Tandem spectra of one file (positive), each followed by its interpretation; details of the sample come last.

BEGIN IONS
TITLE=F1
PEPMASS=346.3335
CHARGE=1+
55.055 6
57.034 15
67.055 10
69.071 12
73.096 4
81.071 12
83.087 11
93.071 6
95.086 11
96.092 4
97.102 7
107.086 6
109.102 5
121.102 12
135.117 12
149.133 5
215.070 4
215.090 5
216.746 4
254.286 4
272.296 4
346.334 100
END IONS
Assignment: Fragments with one fitting formula: 135.117 C10H15+, 121.102 C9H13+, 109.102 C8H13+, 107.086 C8H11+, 97.102 C7H13+, 95.086 C7H11+, 93.071 C7H9+, 81.071 C6H9+, 69.071 C5H9+, 67.055 C5H7+, 57.034 C3H5O+, 55.055 C4H7+. No confident formula. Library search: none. tR 694 s.

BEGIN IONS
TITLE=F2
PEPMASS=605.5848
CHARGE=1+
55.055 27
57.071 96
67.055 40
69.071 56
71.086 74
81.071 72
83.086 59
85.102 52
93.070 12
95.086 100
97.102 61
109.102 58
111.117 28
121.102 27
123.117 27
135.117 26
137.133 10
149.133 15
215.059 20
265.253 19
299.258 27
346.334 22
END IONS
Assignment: Fragments with one fitting formula: 149.133 C11H17+, 137.133 C10H17+, 135.117 C10H15+, 123.117 C9H15+, 121.102 C9H13+, 111.117 C8H15+, 109.102 C8H13+, 97.102 C7H13+, 95.086 C7H11+, 93.070 C7H9+, 85.102 C6H13+, 83.086 C6H11+, 81.071 C6H9+, 71.086 C5H11+, 69.071 C5H9+, 67.055 C5H7+, 57.071 C4H9+, 55.055 C4H7+. Candidate ion formulas, none certain: C40H77O3+, score 0.49. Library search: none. The spectrum may be mixed. tR 694 s.

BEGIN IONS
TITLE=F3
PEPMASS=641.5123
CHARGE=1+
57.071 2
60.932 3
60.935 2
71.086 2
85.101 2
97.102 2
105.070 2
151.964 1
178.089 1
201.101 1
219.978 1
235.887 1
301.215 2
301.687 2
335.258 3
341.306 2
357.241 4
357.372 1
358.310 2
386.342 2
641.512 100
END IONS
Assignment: Best ion formula, uncertain: C39H70NaO5+. This scan alone may not settle the call. tR 695 s.
Peak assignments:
- 57.071 = C4H9+
- 71.086 = C5H11+
- 85.101 = C6H13+
- 97.102 = C7H13+
- 105.070 = C8H9+
- 301.215 = C18H30NaO2+
- 341.306 = C21H41O3+
- 357.241 = C21H34NaO3+
- 641.512 = precursor

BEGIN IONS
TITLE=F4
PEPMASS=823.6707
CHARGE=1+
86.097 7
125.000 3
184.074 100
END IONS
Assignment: Ion C48H92N2O6P+, likely [M+H]+ of C48H91N2O6P; structure open. Class: Sphingolipids. tR 697 s.
Peak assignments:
- 86.097 = C5H12N+
- 184.074 = C5H15NO4P+

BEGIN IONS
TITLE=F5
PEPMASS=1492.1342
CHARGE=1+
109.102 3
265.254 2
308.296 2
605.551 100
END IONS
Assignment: Ion formula C82H161N2O16P2+; adduct and structure open. This ion alone may not settle the call. Some main peaks are unassigned, so the spectrum may be mixed. tR 698 s.

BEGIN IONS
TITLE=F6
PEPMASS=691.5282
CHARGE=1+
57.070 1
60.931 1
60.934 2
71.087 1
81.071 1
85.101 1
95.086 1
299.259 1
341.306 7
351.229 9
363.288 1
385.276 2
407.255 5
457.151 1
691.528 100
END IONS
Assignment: Best ion formula, uncertain: C43H72NaO5+. tR 698 s.

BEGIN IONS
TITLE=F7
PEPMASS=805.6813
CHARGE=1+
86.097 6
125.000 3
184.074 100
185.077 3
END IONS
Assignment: Best ion formula, uncertain: C45H94N2O7P+. tR 698 s.
Peak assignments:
- 86.097 = C5H12N+
- 184.074 = C5H15NO4P+

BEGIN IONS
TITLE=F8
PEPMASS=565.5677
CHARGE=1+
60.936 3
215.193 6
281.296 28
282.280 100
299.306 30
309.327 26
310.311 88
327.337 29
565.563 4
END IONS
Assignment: [M+H]+ of C36H72N2O2; probably N-[2-(hexadecanoylamino)ethyl]octadecanamide, CCCCCCCCCCCCCCCCCC(=O)NCCNC(=O)CCCCCCCCCCCCCCC or a near isomer. Class: Fatty Acyls. tR 699 s.
Candidates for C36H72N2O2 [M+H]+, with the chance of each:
- N-[2-(hexadecanoylamino)ethyl]octadecanamide, CCCCCCCCCCCCCCCCCC(=O)NCCNC(=O)CCCCCCCCCCCCCCC: 0.73
- not listed: 0.27
Peak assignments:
- 281.296 = C18H37N2+
- 282.280 = C18H36NO+
- 299.306 = C18H39N2O+
- 309.327 = C20H41N2+
- 310.311 = C20H40NO+
- 327.337 = C20H43N2O+
- 565.563 = precursor

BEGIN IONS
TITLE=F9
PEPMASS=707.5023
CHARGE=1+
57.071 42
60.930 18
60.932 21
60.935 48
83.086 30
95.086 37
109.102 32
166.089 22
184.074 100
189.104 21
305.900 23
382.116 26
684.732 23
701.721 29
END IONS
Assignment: Fragments with one fitting formula: 95.086 C7H11+, 83.086 C6H11+, 57.071 C4H9+. No confident formula. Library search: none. tR 701 s.

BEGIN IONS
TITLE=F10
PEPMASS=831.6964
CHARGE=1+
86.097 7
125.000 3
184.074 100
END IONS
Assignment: Best ion formula, uncertain: C47H96N2O7P+. This ion alone may not settle the call. tR 701 s.
Peak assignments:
- 86.097 = C5H12N+
- 184.074 = C5H15NO4P+

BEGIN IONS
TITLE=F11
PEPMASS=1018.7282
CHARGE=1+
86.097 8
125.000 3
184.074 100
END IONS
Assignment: A weak lead: PC 54:12, C62H100NO8P, [M+H]+. tR 702 s.
Peak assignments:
- 86.097 = C5H12N+
- 184.074 = C5H15NO4P+

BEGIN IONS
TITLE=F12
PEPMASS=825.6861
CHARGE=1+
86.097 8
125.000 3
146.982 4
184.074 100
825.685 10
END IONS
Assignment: A weak lead: SM 43:3;O2, C48H93N2O6P, [M+H]+. tR 702 s.
Peak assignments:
- 86.097 = C5H12N+
- 184.074 = C5H15NO4P+
- 825.685 = precursor

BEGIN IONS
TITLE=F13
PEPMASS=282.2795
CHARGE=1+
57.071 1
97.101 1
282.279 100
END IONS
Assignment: Ion formula C18H36NO+; adduct and structure open. This scan alone may not settle the call. tR 705 s.
Peak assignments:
- 57.071 = C4H9+
- 97.101 = C7H13+ (loss of C11H23NO)
- 282.279 = precursor

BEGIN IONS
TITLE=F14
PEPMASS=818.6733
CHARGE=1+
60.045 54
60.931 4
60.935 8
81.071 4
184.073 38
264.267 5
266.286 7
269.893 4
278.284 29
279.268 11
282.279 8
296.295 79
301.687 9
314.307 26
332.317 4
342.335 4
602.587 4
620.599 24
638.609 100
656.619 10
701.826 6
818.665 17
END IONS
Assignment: Precursor loses C6H12O6 to 638.609. Fragments with one fitting formula: 60.045 C2H6NO+. No confident formula. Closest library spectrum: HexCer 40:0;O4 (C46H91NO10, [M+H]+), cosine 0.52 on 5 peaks; too weak to name it. tR 705 s.

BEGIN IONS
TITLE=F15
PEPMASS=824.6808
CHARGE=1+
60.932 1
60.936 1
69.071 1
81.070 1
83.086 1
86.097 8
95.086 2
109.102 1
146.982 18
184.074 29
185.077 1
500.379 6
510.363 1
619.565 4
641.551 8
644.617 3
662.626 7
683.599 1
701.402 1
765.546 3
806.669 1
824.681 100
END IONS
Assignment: Precursor loses C6H12O6 to 644.617. Fragments with one fitting formula: 95.086 C7H11+, 86.097 C5H12N+. No confident formula. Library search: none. tR 706 s.

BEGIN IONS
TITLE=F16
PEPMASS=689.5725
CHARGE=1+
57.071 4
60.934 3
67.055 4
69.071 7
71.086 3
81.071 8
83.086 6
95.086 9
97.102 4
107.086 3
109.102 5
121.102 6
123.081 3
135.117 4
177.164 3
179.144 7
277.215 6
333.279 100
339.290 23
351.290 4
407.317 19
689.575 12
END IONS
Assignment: Best ion formula, uncertain: C43H77O6+. tR 707 s.
Peak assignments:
- 69.071 = C5H9+
- 81.071 = C6H9+
- 83.086 = C6H11+
- 95.086 = C7H11+
- 97.102 = C7H13+
- 109.102 = C8H13+
- 121.102 = C9H13+
- 135.117 = C10H15+
- 179.144 = C12H19O+
- 333.279 = C22H37O2+
- 339.290 = C21H39O3+
- 407.317 = C25H43O4+
- 689.575 = precursor

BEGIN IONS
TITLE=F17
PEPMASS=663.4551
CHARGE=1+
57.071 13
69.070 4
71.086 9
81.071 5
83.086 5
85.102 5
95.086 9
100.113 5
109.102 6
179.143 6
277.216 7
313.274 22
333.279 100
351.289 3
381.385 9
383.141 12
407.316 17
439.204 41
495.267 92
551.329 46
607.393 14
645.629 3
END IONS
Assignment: Ion C42H64O4P+, likely [M+H]+ of C42H63O4P; structure open. The spectrum may be mixed. tR 707 s.
Candidates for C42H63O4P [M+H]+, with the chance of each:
- Tris(2,4-di-tert-butylphenyl)phosphate, CC(C)(C)c1ccc(OP(=O)(Oc2ccc(C(C)(C)C)cc2C(C)(C)C)Oc2ccc(C(C)(C)C)cc2C(C)(C)C)c(C(C)(C)C)c1: 0.30
- tris(3,5-ditert-butylphenyl) phosphate, CC(C)(C)c1cc(OP(=O)(Oc2cc(C(C)(C)C)cc(C(C)(C)C)c2)Oc2cc(C(C)(C)C)cc(C(C)(C)C)c2)cc(C(C)(C)C)c1: 0.06
- tris(2,5-ditert-butylphenyl) phosphate, CC(C)(C)c1ccc(C(C)(C)C)c(OP(=O)(Oc2cc(C(C)(C)C)ccc2C(C)(C)C)Oc2cc(C(C)(C)C)ccc2C(C)(C)C)c1: 0.04
- not listed: 0.60
Peak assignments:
- 57.071 = C4H9+
- 71.086 = C5H11+
- 81.071 = C6H9+
- 83.086 = C6H11+
- 85.102 = C6H13+
- 95.086 = C7H11+
- 109.102 = C8H13+
- 179.143 = C12H19O+
- 383.141 = C22H24O4P+
- 439.204 = C26H32O4P+
- 495.267 = C30H40O4P+ (loss of C12H24)
- 551.329 = C34H48O4P+ (loss of C8H16)
- 607.393 = C38H56O4P+ (loss of C4H8)

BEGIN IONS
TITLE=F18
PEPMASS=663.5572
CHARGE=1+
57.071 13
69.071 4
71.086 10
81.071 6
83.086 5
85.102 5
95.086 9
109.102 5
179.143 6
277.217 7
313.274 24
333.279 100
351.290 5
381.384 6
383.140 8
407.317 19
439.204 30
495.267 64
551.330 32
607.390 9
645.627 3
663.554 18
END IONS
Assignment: Best ion formula, uncertain: C41H75O6+. tR 709 s.
Peak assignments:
- 57.071 = C4H9+
- 71.086 = C5H11+
- 81.071 = C6H9+
- 83.086 = C6H11+
- 85.102 = C6H13+
- 95.086 = C7H11+
- 109.102 = C8H13+
- 179.143 = C12H19O+
- 277.217 = C18H29O2+
- 313.274 = C19H37O3+
- 333.279 = C22H37O2+
- 351.290 = C22H39O3+
- 407.317 = C25H43O4+
- 663.554 = precursor

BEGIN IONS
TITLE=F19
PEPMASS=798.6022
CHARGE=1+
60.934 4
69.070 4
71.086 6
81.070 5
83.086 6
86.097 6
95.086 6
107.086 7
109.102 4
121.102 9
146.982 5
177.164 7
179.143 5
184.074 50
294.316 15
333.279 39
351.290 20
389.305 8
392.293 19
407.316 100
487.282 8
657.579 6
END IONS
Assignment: Best ion formula, uncertain: C45H85NO8P+. Class: Glycerophospholipids. tR 709 s.
Peak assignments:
- 69.070 = C5H9+
- 71.086 = C5H11+
- 81.070 = C6H9+
- 83.086 = C6H11+
- 86.097 = C5H12N+
- 95.086 = C7H11+
- 107.086 = C8H11+
- 121.102 = C9H13+
- 177.164 = C13H21+
- 179.143 = C12H19O+
- 184.074 = C5H15NO4P+
- 294.316 = C20H40N+
- 333.279 = C22H37O2+
- 351.290 = C22H39O3+
- 389.305 = C25H41O3+
- 392.293 = C20H43NO4P+
- 407.316 = C25H43O4+
- 487.282 = C25H44O7P+

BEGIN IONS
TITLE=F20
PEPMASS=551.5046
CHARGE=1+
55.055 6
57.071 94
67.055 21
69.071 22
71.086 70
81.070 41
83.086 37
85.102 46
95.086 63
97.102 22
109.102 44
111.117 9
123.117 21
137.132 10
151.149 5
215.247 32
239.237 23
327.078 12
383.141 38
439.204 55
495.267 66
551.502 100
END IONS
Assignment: Fragments with one fitting formula: 151.149 C11H19+, 137.132 C10H17+, 123.117 C9H15+, 111.117 C8H15+, 109.102 C8H13+, 97.102 C7H13+, 95.086 C7H11+, 85.102 C6H13+, 83.086 C6H11+, 81.070 C6H9+, 71.086 C5H11+, 69.071 C5H9+, 67.055 C5H7+, 57.071 C4H9+, 55.055 C4H7+. No confident formula. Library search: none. tR 710 s.

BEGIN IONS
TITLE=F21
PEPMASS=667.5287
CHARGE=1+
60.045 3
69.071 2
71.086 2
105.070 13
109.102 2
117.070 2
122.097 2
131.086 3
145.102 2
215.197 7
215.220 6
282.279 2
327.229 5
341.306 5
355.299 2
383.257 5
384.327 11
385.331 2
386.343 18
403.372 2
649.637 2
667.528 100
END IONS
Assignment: Ion formula C41H72NaO5+; adduct and structure open. This ion alone may not settle the call. tR 711 s.

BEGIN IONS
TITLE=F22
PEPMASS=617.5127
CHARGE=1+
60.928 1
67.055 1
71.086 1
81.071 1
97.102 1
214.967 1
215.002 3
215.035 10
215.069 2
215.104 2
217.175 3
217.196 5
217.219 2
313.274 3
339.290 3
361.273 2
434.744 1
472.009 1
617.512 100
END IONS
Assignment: Ion formula C37H70NaO5+; adduct and structure open. This ion alone may not settle the call. tR 714 s.

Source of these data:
Sample origin: Danio rerio
Instrument: Thermo Q Exactive HF-X Orbitrap
Study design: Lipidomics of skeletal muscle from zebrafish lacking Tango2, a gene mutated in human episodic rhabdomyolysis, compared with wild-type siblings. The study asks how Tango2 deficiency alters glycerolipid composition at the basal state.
Genotype: wild type
Material: muscle
Method: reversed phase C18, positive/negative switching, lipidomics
Time: 4 weeks
Run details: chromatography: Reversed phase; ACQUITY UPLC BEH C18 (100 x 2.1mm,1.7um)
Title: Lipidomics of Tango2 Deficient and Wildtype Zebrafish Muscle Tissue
